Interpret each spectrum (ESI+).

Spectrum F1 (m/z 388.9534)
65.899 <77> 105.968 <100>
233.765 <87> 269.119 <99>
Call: Likely inorganic or metal-containing ion. Retention 23.4 min. CE 23.

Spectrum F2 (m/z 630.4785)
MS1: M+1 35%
89.060 <95> [C4H9O2+] 133.086 <100> [C6H13O3+]
154.100 <28> 164.894 <26>
177.112 <47> [C8H17O4+] 402.427 <27>
613.445 <35> 630.477 <31> [precursor]
Call: C31H68NO11+; most likely C31H64O11 as [M+NH4]+. No structure assigned. Likely class: Organooxygen compounds. Retention 17.2 min. CE 23.
Candidates for C31H64O11 [M+NH4]+, with the chance of each: CCCCCCCCCCCOCCOCCOCCOCCOCCOCCOCCOCCOCCOCCO: 46%; not listed: 54%

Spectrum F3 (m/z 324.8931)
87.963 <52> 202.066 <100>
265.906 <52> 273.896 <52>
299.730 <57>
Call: Likely inorganic or metal-containing ion. Retention 25.8 min. CE 23.

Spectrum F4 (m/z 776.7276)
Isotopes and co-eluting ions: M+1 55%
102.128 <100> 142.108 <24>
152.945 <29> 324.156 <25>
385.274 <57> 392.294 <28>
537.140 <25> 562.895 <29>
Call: No annotation. Retention 12.0 min. CE 23.

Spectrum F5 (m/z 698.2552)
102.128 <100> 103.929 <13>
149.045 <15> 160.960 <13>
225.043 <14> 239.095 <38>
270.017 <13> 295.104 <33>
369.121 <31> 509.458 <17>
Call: No confident match or formula. The spectrum may be mixed. Retention 20.0 min. CE 23.

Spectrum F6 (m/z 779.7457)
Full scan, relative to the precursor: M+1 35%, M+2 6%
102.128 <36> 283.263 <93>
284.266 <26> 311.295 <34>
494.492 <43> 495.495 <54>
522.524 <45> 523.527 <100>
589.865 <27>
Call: Tentative composition C53H96NO2+. What was isolated is the M+1 isotope of that ion. Retention 12.5 min. CE 23.

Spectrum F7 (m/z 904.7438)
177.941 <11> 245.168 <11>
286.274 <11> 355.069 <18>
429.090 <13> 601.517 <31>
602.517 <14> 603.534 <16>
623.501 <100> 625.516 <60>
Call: Tentative composition C57H100NaO6+. Retention 12.1 min. CE 23.

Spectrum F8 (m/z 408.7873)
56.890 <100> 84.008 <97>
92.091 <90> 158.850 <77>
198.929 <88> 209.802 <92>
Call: Likely inorganic or metal-containing ion. Retention 24.1 min. CE 23.

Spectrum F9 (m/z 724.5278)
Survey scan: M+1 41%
151.826 <4> 361.274 <100> [C23H37O3+]
364.261 <34> [C18H39NO4P+] 425.364 <12> [C29H47NO+•]
485.958 <4> 706.711 <11>
Call: Tentative composition C41H75NO7P+. Likely class: Glycerophospholipids. Retention 10.1 min. CE 23.

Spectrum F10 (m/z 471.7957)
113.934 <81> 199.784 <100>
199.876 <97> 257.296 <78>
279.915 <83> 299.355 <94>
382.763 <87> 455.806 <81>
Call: Likely inorganic or metal-containing ion. Retention 24.3 min. CE 23.

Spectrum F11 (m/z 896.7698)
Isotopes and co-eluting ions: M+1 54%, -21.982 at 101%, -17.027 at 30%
264.841 <6> 477.066 <6>
585.092 <5> 597.488 <15> [C39H65O4+]
599.502 <100> [C39H67O4+] 600.511 <6>
601.518 <14> [C39H69O4+] 664.942 <5>
753.974 <6> 879.742 <8> [C57H99O6+ loss of NH3]
Call: Tentative composition C57H102NO6+. Retention 20.8 min. CE 23.

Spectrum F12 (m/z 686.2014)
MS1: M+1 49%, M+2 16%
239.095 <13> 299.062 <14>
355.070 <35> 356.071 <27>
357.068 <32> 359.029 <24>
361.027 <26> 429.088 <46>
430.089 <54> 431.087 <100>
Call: No annotation. Retention 19.1 min. CE 23.

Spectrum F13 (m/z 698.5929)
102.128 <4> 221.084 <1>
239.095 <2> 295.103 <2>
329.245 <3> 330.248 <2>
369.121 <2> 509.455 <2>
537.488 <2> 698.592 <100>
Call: Tentative composition C47H78NaO2+. What was isolated is the M+1 isotope of that ion. The spectrum may be mixed. Retention 12.0 min. CE 23.

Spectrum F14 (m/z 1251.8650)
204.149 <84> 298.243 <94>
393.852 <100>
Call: Tentative composition C62H115N12O14+. Retention 23.9 min. CE 23.

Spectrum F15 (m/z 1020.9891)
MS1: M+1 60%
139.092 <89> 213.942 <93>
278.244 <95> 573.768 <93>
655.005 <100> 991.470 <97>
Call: Tentative composition C65H130NO6+. Some main peaks are unassigned, so the spectrum may be mixed. Retention 13.8 min. CE 23.

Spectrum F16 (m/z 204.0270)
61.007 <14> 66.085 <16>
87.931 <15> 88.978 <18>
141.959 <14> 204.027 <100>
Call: Likely inorganic or metal-containing ion. The spectrum may be mixed. Retention 24.0 min. CE 23.

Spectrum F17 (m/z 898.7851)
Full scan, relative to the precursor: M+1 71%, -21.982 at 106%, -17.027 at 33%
263.238 <7> [C18H31O+] 265.702 <6>
283.800 <7> 579.127 <6>
599.503 <65> [C39H67O4+] 600.505 <13>
601.518 <100> [C39H69O4+] 624.827 <7>
752.426 <6> 881.773 <7>
Call: C57H104NO6+; most likely C57H100O6 as [M+NH4]+. No structure assigned. Likely class: Glycerolipids. A better scan would help confirm this. Retention 21.1 min. CE 23.

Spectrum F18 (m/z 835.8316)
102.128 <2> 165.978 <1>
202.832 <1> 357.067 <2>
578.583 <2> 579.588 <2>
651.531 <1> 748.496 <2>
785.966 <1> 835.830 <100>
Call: Tentative composition C54H108NO4+. What was isolated is the M+1 isotope of that ion. The spectrum may be mixed. Retention 13.5 min. CE 23.

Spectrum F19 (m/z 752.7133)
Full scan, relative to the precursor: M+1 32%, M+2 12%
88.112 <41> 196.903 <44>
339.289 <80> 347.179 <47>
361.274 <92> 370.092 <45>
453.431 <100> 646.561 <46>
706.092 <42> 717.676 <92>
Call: Tentative composition C47H94NO5+. Retention 10.9 min. CE 23.

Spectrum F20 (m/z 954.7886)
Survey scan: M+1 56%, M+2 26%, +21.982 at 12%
184.073 <100> [C5H15NO4P+] 201.125 <1>
212.248 <1> 318.987 <1>
450.864 <1> 512.342 <2>
530.731 <1> 780.519 <2>
954.786 <26> [precursor]
Call: C56H109NO8P+; most likely C56H108NO8P as [M+H]+. No structure assigned. Likely class: Glycerophospholipids. Retention 10.7 min. CE 23.

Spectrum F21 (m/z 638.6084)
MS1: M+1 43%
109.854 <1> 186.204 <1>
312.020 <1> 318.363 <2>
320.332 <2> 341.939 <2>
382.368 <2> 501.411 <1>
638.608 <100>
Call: Tentative composition C40H80NO4+. Retention 10.1 min. CE 23.

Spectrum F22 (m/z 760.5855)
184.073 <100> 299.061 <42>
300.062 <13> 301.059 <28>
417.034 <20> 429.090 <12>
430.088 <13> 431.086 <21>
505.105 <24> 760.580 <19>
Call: C42H83NO8P+; most likely C42H82NO8P as [M+H]+. No structure assigned. The spectrum may be mixed. Retention 12.6 min. CE 23.

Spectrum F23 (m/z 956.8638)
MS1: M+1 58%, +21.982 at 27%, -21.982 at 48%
102.128 <100> 202.066 <14> [C15H8N+]
328.878 <11> 367.176 <12>
470.881 <11> 485.867 <10>
565.551 <12> 595.675 <12>
634.941 <12> 774.559 <12>
Call: Tentative composition C61H114NO6+. Likely class: Glycerolipids. Retention 16.7 min. CE 23.

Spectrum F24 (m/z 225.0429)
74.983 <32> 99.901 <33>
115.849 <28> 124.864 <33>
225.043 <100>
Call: Likely inorganic or metal-containing ion. The spectrum may be mixed. Retention 22.6 min. CE 23.

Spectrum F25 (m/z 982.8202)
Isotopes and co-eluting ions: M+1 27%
184.073 <100> [C5H15NO4P+] 202.089 <7>
330.933 <4> 873.702 <4>
945.154 <4> 982.820 <29> [precursor]
Call: Tentative composition C58H113NO8P+. Retention 11.1 min. CE 23.

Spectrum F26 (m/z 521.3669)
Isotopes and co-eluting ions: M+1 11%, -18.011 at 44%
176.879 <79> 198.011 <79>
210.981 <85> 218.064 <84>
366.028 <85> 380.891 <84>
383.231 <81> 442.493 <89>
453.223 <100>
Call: Tentative composition C30H50NO6+. What was isolated is the M+1 isotope of that ion. Retention 21.8 min. CE 23.

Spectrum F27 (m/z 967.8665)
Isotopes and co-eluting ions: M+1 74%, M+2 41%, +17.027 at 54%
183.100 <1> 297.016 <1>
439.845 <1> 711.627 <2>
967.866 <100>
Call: Ion formula C61H116NaO6+; adduct and structure open. Another ion of the same compound would help confirm this. Retention 13.8 min. CE 23.

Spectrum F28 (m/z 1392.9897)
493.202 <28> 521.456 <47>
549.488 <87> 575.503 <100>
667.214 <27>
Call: Tentative composition C75H144NO17P2+. Some main peaks are unassigned, so the spectrum may be mixed. Retention 10.2 min. CE 23.

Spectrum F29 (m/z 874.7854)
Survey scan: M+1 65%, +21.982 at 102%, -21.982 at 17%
102.128 <10> 109.101 <9> [C8H13+]
202.065 <13> 332.727 <8>
483.275 <9> 575.503 <95> [C37H67O4+]
576.507 <20> 577.517 <83> [C37H69O4+]
601.516 <100> 689.643 <14> [C45H85O4+]
Call: Ion formula C55H104NO6+; adduct and structure open. Likely class: Glycerolipids. Retention 14.1 min. CE 23.

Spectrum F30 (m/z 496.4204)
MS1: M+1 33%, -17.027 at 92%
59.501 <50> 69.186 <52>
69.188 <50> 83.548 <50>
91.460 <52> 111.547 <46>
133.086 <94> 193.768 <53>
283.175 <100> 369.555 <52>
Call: C26H58NO7+; most likely C26H54O7 as [M+NH4]+. No structure assigned. Some main peaks are unassigned, so the spectrum may be mixed. Retention 27.0 min. CE 23.

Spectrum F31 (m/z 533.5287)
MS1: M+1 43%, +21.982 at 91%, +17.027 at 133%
56.909 <16> 97.101 <36> [C7H13+]
124.942 <16> 147.835 <19>
245.227 <42> [C18H29+] 262.321 <16>
263.237 <100> [C18H31O+] 345.321 <17>
Call: Tentative composition C36H69O2+. Likely class: Fatty Acyls. Retention 10.7 min. CE 23.
Candidates for C36H68O2 [M+H]+, with the chance of each: 16-methylheptadecyl (9Z,12Z)-octadeca-9,12-dienoate, CCCCCC=CCC=CCCCCCCCC(=O)OCCCCCCCCCCCCCCCC(C)C: 42%; Stearyl linoleate, CCCCCC=CCC=CCCCCCCCC(=O)OCCCCCCCCCCCCCCCCCC: 10%; 15-methylheptadecyl (9Z,12Z)-octadeca-9,12-dienoate, CCCCCC=CCC=CCCCCCCCC(=O)OCCCCCCCCCCCCCCC(C)CC: 4%; not listed: 44%

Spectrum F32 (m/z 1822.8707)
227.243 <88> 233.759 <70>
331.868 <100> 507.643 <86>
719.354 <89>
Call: Tentative composition C86H128N13O28S+. Some main peaks are unassigned, so the spectrum may be mixed. Retention 25.9 min. CE 23.

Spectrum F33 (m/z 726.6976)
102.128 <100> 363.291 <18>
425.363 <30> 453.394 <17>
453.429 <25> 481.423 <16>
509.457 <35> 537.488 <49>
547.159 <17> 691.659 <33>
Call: Ranked ion formulas (unconfirmed): C45H92NO5+, score 0.29. Neutral losses: H2O + NH3 to 691.659. The spectrum may be mixed. Retention 10.8 min. CE 23.

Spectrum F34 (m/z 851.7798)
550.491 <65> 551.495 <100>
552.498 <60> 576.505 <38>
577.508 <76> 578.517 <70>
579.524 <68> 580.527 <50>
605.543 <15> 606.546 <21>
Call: Tentative composition C52H103N2O6+. Another ion of the same compound would help confirm this. Retention 11.9 min. CE 23.

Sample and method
Organism: Homo sapiens
Instrument: Thermo Orbitrap Exploris 240
Preparation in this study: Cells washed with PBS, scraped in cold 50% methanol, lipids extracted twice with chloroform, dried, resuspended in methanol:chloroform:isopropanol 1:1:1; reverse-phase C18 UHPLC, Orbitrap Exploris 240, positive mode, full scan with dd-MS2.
Treatment: HCMV infection (TB40/E-GFP)
Strain: HFF-hTERT fibroblasts
Material: cultured fibroblast cells
Time: 72 hours post infection
Title: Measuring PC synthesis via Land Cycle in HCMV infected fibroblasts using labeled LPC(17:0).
